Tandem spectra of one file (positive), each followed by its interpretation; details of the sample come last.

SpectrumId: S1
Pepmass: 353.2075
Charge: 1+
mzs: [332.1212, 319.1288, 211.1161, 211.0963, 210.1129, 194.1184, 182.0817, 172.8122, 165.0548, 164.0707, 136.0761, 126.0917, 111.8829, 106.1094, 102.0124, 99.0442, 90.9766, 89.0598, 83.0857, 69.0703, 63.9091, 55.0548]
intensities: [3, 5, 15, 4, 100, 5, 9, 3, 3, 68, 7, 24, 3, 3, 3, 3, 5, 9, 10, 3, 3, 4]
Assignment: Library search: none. Candidate ion formulas, none certain: C18H29N2O5+ 0.53. The first would be C18H28N2O5 as [M+H]+. Assuming C18H29N2O5+: assigned ions: 211.0963 C11H15O4+, 210.1129 C11H16NO3+, 194.1184 C11H16NO2+, 182.0817 C9H12NO3+, 164.0707 C9H10NO2+, 136.0761 C8H10NO+, 126.0917 C7H12NO+, 83.0857 C6H11+. Retention time: 2.7 min.

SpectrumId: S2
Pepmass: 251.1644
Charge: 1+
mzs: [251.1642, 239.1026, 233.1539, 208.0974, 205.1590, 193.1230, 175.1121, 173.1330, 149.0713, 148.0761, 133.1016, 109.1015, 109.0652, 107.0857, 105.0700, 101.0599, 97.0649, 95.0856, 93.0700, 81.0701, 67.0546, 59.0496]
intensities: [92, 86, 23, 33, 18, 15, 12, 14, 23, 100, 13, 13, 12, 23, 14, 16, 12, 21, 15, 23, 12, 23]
assignment: ["C15H23O3+ precursor", null, "C15H21O2+", null, "C14H21O+", "C12H17O2+", "C12H15O+", "C13H17+", null, null, "C10H13+", "C8H13+", "C7H9O+", "C8H11+", "C8H9+", "C5H9O2+", "C6H9O+", "C7H11+", "C7H9+", "C6H9+", "C5H7+", "C3H7O+"]
Assignment: Composition C15H23O3+; not identified further. Retention time: 2.6 min.

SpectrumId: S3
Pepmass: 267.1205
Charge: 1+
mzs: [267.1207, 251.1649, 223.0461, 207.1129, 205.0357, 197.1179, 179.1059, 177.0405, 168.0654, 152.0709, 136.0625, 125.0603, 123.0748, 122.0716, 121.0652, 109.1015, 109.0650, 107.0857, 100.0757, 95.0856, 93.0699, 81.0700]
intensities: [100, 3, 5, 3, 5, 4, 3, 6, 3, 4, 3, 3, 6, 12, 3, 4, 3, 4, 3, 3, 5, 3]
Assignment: Best ion formula, uncertain: C12H20NaO5+. A better scan would help confirm this. Retention time: 2.6 min.

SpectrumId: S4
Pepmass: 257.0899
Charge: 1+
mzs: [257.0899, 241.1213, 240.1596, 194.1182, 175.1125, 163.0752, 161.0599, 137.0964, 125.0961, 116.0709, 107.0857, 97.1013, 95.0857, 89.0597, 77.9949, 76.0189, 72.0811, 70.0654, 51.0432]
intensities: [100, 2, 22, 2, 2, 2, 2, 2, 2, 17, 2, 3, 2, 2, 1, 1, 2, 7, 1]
assignment: ["C12H14N2NaO3+ precursor", null, null, null, null, "C10H11O2+", "C10H9O2+", "C9H13O+", "C8H13O+", "C5H10NO2+", "C8H11+", null, "C7H11+", null, "C2HNNaO+", null, "C4H10N+", "C4H8N+", null]
Assignment: Composition C12H14N2NaO3+; not identified further. This ion alone may not settle the call. Retention time: 2.8 min.

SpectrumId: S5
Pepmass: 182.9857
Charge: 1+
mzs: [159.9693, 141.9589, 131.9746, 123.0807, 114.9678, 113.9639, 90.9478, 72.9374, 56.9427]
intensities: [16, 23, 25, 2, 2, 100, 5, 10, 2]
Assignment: Reads as inorganic or metal-containing ion. Retention time: 2.6 min.

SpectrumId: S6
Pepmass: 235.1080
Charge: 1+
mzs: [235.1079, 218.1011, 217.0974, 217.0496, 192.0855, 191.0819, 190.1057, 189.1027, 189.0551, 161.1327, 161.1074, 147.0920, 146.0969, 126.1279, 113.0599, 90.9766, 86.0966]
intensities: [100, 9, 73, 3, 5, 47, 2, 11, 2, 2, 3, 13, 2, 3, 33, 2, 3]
assignment: ["C12H15N2O3+ precursor", null, "C12H13N2O2+", null, null, "C10H11N2O2+", null, "C11H13N2O+", null, null, null, "C9H11N2+", null, null, "C6H9O2+", null, null]
Assignment: Tentatively 4-(2-hydroxyethyl)-6,7-dimethyl-1H-quinoxaline-2,3-dione, Cc1cc2[nH]c(=O)c(=O)n(CCO)c2cc1C (C12H14N2O3, [M+H]+). Retention time: 2.8 min.
Candidates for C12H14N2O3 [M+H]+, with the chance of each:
  4-(2-hydroxyethyl)-6,7-dimethyl-1H-quinoxaline-2,3-dione, Cc1cc2[nH]c(=O)c(=O)n(CCO)c2cc1C 0.54
  other 0.46

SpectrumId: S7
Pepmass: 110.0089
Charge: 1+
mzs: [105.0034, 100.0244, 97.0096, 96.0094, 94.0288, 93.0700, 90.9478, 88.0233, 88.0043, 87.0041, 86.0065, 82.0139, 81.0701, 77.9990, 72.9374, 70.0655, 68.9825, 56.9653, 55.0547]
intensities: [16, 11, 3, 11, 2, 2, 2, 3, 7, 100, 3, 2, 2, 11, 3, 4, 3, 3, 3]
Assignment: Probably not a sample metabolite as such: magnesium adduct ion, MgC3H4NO2+. Retention time: 2.7 min.

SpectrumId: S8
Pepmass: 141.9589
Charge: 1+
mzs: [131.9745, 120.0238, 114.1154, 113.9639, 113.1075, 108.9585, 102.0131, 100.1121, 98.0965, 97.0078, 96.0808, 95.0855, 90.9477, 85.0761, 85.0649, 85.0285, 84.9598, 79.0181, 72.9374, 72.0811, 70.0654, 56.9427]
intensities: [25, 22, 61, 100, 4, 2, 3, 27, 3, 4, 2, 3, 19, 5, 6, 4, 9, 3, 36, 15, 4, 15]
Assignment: Reads as inorganic or metal-containing ion. Retention time: 2.7 min.

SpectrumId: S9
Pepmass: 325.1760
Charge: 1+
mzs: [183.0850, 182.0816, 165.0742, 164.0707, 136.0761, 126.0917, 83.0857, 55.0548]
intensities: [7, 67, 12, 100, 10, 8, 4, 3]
assignment: [null, "C9H12NO3+", null, "C9H10NO2+", "C8H10NO+", "C7H12NO+", null, null]
Assignment: Likely formula C16H24N2O5 ([M+H]+, ion C16H25N2O5+). A better scan would help confirm this. Retention time: 2.7 min.

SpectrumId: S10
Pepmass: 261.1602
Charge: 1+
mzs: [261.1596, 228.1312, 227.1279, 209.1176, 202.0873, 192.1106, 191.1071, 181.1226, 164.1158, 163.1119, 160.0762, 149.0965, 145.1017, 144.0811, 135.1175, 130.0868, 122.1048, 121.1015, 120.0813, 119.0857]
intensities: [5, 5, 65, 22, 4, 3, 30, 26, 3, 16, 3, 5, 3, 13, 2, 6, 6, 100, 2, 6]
assignment: ["C15H21N2O2+ precursor", null, null, null, null, null, "C12H15O2+", "C11H17O2+", null, "C11H15O+", null, "C10H13O+", null, "C10H10N+", null, "C6H12NO2+", null, "C9H13+", null, "C9H11+"]
Assignment: Likely formula C15H20N2O2 ([M+H]+, ion C15H21N2O2+). Likely class: Indoles and derivatives. A better scan would help confirm this. Retention time: 2.6 min.
Candidates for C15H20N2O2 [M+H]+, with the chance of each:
  5-[2-(1H-indol-3-yl)ethylamino]pentanoic acid, O=C(O)CCCCNCCc1c[nH]c2ccccc12 0.46
  4-[2-(1H-indol-3-yl)ethylamino]pentanoic acid, CC(CCC(=O)O)NCCc1c[nH]c2ccccc12 0.10
  other 0.44

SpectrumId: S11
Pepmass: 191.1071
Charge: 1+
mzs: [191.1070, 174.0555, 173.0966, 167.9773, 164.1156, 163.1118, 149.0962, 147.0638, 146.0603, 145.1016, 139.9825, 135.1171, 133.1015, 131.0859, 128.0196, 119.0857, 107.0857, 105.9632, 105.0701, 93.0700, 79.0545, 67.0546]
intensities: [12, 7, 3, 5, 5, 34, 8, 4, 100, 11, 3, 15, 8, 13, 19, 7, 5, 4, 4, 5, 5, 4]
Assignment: Composition C12H15O2+; not identified further. Some main peaks are unassigned, so the spectrum may be mixed. Retention time: 2.6 min.

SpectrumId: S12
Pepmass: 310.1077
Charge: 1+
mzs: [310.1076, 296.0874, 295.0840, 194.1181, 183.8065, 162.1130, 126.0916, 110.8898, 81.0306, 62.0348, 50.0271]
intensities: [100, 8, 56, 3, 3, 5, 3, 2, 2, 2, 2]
assignment: ["C18H16NO4+ precursor", null, "C17H13NO4+•", null, null, null, null, null, null, null, null]
Assignment: Best ion formula, uncertain: C18H16NO4+. Retention time: 2.6 min.

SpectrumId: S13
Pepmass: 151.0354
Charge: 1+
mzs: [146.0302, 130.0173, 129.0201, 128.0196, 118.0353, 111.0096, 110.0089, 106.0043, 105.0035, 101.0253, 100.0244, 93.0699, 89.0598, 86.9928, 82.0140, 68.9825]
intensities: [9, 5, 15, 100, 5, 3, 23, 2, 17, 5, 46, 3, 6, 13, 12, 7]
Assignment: Probably not a sample metabolite as such: magnesium adduct ion, MgC5H7N2O2+. Retention time: 2.7 min.

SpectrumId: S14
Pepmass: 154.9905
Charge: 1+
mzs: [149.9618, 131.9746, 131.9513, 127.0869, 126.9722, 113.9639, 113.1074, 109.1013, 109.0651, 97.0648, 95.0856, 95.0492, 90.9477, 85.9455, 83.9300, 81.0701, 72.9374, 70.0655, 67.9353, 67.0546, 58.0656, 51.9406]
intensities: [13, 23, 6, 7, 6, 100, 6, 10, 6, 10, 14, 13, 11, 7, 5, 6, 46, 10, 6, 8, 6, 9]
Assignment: Reads as inorganic or metal-containing ion. Retention time: 2.6 min.

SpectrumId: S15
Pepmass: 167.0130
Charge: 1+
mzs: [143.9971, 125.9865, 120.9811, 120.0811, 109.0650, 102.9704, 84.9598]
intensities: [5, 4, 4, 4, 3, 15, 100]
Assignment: Reads as inorganic or metal-containing ion. Retention time: 2.6 min.

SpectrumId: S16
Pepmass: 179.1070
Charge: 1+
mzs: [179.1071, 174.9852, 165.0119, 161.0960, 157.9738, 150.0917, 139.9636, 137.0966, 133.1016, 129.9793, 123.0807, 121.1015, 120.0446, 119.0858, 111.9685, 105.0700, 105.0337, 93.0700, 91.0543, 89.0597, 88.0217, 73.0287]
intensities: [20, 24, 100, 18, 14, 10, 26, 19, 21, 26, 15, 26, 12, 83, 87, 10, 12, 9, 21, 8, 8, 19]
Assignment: Composition C11H15O2+; not identified further. Some main peaks are unassigned, so the spectrum may be mixed. Retention time: 2.7 min.

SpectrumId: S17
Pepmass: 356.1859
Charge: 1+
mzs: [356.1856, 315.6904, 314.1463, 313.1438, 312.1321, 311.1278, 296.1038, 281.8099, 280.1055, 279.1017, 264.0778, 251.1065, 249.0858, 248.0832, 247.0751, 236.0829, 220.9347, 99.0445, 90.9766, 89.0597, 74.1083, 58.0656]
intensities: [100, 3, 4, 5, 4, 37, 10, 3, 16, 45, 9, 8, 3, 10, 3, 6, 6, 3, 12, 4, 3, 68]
assignment: ["C21H26NO4+ precursor", null, null, "C19H21O4+", null, "C19H19O4+", null, null, null, "C18H15O3+", null, "C17H15O2+", null, null, null, null, null, "C5H7O2+", null, null, null, "C3H8N+"]
Assignment: Tentatively COc1cc2c(cc1OC)-c1c(O)c(OC)cc3c1C(C2)[N+](C)(C)CC3 or a related isomer (C21H26NO4, [M]+). Likely class: Aporphines. Retention time: 2.7 min.
Candidates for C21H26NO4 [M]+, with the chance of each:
  Xanthoplanine, COc1cc2c(cc1O)CC1c3c(cc(OC)c(OC)c3-2)CC[N+]1(C)C 0.21
  Menisperine, COc1ccc2c(c1O)-c1c(OC)c(OC)cc3c1C(C2)[N+](C)(C)CC3 0.16
  COc1cc2c(cc1OC)-c1c(O)c(OC)cc3c1C(C2)[N+](C)(C)CC3 0.06
  N-Methylcorydine, COc1cc2c3c(c1O)-c1c(ccc(OC)c1OC)CC3[N+](C)(C)CC2 0.06
  COc1ccc2c(c1O)-c1c(OC)c(OC)cc3c1C(C2)C[N+](C)(C)C3 0.03
  other 0.48

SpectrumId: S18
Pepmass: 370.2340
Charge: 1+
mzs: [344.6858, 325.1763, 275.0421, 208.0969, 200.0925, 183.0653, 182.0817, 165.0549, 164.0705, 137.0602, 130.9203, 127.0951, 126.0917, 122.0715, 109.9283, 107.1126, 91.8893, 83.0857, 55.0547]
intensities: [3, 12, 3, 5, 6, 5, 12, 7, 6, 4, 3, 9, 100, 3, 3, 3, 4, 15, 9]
assignment: [null, "C16H25N2O5+", null, "C11H14NO3+", "C9H14NO4+", "C9H11O4+", "C9H12NO3+", "C9H9O3+", "C9H10NO2+", "C8H9O2+", null, null, "C7H12NO+", null, null, null, null, "C6H11+", "C4H7+"]
Assignment: Best ion formula, uncertain: C18H32N3O5+. This ion alone may not settle the call. Retention time: 2.7 min.

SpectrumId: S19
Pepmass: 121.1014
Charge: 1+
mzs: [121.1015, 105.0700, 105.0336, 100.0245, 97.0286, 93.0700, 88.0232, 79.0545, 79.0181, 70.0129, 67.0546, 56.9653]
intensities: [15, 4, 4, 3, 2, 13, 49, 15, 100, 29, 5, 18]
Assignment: Composition C9H13+; not identified further. A better scan would help confirm this. Some main peaks are unassigned, so the spectrum may be mixed. Retention time: 2.6 min.

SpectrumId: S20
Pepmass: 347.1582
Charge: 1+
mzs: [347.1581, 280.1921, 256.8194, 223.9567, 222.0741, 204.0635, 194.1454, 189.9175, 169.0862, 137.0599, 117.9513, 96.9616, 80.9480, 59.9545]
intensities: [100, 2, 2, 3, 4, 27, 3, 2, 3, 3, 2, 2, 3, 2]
assignment: ["C16H24N2NaO5+ precursor", null, null, null, "C9H13NNaO4+", "C9H11NNaO3+", null, null, "C9H13O3+", "C8H9O2+", null, null, null, null]
Assignment: Best ion formula, uncertain: C16H24N2NaO5+. Retention time: 2.7 min.

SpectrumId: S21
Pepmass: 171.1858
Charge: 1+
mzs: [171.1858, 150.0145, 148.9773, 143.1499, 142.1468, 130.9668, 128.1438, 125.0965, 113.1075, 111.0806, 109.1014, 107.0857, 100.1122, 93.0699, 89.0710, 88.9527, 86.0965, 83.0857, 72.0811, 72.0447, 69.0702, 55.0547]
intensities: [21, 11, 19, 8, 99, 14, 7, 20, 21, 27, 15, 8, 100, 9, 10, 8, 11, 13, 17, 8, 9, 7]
assignment: ["C10H23N2+ precursor", null, null, null, null, null, "C8H18N+", null, "C6H13N2+", null, null, null, "C6H14N+", "C7H9+", null, null, "C5H12N+", "C6H11+", "C4H10N+", null, "C5H9+", "C4H7+"]
Assignment: Likely formula C10H22N2 ([M+H]+, ion C10H23N2+). Retention time: 2.6 min.
Candidates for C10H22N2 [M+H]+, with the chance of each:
  N,N,N',N'-tetraethylethene-1,2-diamine, CCN(C=CN(CC)CC)CC 0.14
  other 0.86

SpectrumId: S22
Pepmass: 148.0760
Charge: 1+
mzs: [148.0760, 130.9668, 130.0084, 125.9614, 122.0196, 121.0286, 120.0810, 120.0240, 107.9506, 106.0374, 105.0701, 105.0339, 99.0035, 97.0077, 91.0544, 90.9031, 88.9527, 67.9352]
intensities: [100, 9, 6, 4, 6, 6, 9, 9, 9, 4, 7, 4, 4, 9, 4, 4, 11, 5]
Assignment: Composition C9H10NO+; not identified further. A better scan would help confirm this. Retention time: 2.7 min.
